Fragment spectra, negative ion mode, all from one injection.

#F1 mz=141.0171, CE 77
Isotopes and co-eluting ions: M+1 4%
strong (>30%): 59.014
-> Best ion formula, uncertain: C4H6NaO4-. This ion alone may not settle the call. Estimated probability 0.83. Eluted at 1106 s.
Annotated peaks: 59.014 = C2H3O2- (loss of C2H3NaO2)

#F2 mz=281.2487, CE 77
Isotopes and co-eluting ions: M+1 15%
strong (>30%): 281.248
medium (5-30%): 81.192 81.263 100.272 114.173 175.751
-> Ion formula C18H33O2-; adduct and structure open. A better scan would help confirm this. Some main peaks are unassigned, so the spectrum may be mixed. Eluted at 1110 s.

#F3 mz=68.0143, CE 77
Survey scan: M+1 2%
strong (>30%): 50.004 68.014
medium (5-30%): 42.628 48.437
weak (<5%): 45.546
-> Likely formula C3H3NO ([M-H]-, ion C3H2NO-). A better scan would help confirm this. Estimated probability 0.86. Eluted at 1105 s.
Annotated peaks: 68.014 = precursor; 50.004 = C3N- (loss of H2O)

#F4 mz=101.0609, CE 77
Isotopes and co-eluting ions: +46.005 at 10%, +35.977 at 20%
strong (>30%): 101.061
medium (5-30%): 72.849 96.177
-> Ion formula C5H9O2-; adduct and structure open. A better scan would help confirm this. Eluted at 1110 s.

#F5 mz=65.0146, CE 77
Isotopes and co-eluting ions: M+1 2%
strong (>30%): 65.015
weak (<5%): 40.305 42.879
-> Ion formula C3HN2-; adduct and structure open. A better scan would help confirm this. Eluted at 1110 s.

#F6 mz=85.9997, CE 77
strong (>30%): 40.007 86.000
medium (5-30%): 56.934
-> Ion formula CN3O2-; adduct and structure open. A better scan would help confirm this. Eluted at 1110 s.

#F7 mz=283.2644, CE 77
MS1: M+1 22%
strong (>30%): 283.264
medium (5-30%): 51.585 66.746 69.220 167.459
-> Ion formula C18H35O2-; adduct and structure open. A better scan would help confirm this. Eluted at 1108 s.

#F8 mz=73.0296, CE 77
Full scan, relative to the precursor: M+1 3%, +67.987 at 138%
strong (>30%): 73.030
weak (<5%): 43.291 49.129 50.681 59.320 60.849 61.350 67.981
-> Ion formula C3H5O2-; adduct and structure open. A better scan would help confirm this. Eluted at 1106 s.

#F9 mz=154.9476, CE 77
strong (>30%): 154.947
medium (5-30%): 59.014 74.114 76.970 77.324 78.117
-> Best ion formula, uncertain: C2H3O4S2-. A better scan would help confirm this. The spectrum may be mixed. Eluted at 1108 s.

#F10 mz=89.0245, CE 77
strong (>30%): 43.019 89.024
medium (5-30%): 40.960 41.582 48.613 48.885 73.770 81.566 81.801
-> Ion formula C3H5O3-; adduct and structure open. A better scan would help confirm this. Eluted at 1111 s.

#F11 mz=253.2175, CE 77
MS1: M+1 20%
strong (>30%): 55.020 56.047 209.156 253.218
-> Likely formula C16H30O2 ([M-H]-, ion C16H29O2-). Estimated probability 0.76. Eluted at 1107 s.
Annotated peaks: 253.218 = precursor; 209.156 = C13H21O2- (loss of C3H8); 55.020 = C3H3O-

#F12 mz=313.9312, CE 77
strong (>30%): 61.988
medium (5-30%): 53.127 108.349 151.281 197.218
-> Reads as inorganic or metal-containing ion. A better scan would help confirm this. Estimated probability 0.78. Eluted at 1104 s.

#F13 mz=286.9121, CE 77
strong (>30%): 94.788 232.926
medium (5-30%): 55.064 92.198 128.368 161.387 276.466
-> Reads as inorganic or metal-containing ion. A better scan would help confirm this. Estimated probability 0.78. Eluted at 1107 s.

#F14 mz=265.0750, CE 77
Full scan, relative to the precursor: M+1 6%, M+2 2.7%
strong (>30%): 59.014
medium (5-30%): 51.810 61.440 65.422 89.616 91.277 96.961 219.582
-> Ion formula C10H17O6S-; adduct and structure open. A better scan would help confirm this. Estimated probability 0.93. Eluted at 1110 s.
Annotated peaks: 96.961 = HO4S-; 59.014 = C2H3O2-

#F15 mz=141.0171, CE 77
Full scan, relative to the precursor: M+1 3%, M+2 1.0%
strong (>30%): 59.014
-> Best ion formula, uncertain: C4H6NaO4-. This ion alone may not settle the call. Estimated probability 0.65. Eluted at 1103 s.
Annotated peaks: 59.014 = C2H3O2- (loss of C2H3NaO2)

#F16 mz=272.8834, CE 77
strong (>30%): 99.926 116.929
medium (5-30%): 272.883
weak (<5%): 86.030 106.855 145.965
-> Reads as inorganic or metal-containing ion. Estimated probability 0.65. Eluted at 1107 s.

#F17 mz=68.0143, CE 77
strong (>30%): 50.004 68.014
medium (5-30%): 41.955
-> Likely formula C3H3NO ([M-H]-, ion C3H2NO-). A better scan would help confirm this. Estimated probability 0.83. Eluted at 1109 s.
Annotated peaks: 68.014 = precursor; 50.004 = C3N- (loss of H2O)

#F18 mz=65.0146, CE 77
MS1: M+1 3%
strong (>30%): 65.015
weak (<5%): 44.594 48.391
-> Ion formula C3HN2-; adduct and structure open. A better scan would help confirm this. Eluted at 1106 s.

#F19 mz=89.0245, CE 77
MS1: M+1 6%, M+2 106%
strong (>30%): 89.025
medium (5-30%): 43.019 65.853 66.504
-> Ion formula C3H5O3-; adduct and structure open. A better scan would help confirm this. Eluted at 1107 s.

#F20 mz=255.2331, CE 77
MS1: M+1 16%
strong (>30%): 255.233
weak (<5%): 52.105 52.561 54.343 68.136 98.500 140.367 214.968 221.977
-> Best ion formula, uncertain: C16H31O2-. A better scan would help confirm this. Eluted at 1108 s.

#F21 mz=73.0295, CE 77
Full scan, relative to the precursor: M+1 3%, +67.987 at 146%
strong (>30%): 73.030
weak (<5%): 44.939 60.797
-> Best ion formula, uncertain: C3H5O2-. A better scan would help confirm this. Eluted at 1110 s.

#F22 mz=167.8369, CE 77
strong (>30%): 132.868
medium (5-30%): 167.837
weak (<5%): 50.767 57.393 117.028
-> Reads as inorganic or metal-containing ion. A better scan would help confirm this. Estimated probability 0.77. Eluted at 1105 s.

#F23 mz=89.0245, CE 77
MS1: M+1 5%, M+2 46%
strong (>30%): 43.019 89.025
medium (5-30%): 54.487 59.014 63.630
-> Ion formula C3H5O3-; adduct and structure open. Estimated probability 1.00. Eluted at 1103 s.
Annotated peaks: 89.025 = precursor; 59.014 = C2H3O2- (loss of CH2O); 43.019 = C2H3O- (loss of CH2O2)

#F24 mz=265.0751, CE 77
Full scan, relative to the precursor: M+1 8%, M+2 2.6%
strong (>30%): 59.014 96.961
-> Ion formula C10H17O6S-; adduct and structure open. A better scan would help confirm this. Estimated probability 0.95. Eluted at 1104 s.
Annotated peaks: 96.961 = HO4S-; 59.014 = C2H3O2-

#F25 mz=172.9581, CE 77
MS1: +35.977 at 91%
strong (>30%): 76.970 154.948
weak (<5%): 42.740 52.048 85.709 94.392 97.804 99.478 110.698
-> Best ion formula, uncertain: C2H5O5S2-. A better scan would help confirm this. Estimated probability 0.81. Eluted at 1106 s.
Annotated peaks: 154.948 = C2H3O4S2- (loss of H2O); 76.970 = CHO2S- (loss of CH4O3S)

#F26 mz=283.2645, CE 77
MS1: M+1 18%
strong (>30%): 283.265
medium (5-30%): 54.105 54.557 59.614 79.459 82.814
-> Ion formula C18H35O2-; adduct and structure open. A better scan would help confirm this. Eluted at 1112 s.

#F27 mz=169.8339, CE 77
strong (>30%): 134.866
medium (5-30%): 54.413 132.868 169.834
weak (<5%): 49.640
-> Reads as inorganic or metal-containing ion. A better scan would help confirm this. Estimated probability 0.78. Eluted at 1105 s.

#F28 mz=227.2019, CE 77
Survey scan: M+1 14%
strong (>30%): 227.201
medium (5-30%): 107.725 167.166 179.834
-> Best ion formula, uncertain: C14H27O2-. A better scan would help confirm this. Eluted at 1108 s.

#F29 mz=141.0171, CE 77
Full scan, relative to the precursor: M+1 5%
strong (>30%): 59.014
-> Best ion formula, uncertain: C4H6NaO4-. This ion alone may not settle the call. Estimated probability 0.75. Eluted at 1110 s.
Annotated peaks: 59.014 = C2H3O2- (loss of C2H3NaO2)

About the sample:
Organism: Escherichia coli
MS platform: Thermo Orbitrap Exploris 240
Time: 4 h
Strain: clinical isolate
Material: bacterial cell pellet
Dose: 4x MIC
Data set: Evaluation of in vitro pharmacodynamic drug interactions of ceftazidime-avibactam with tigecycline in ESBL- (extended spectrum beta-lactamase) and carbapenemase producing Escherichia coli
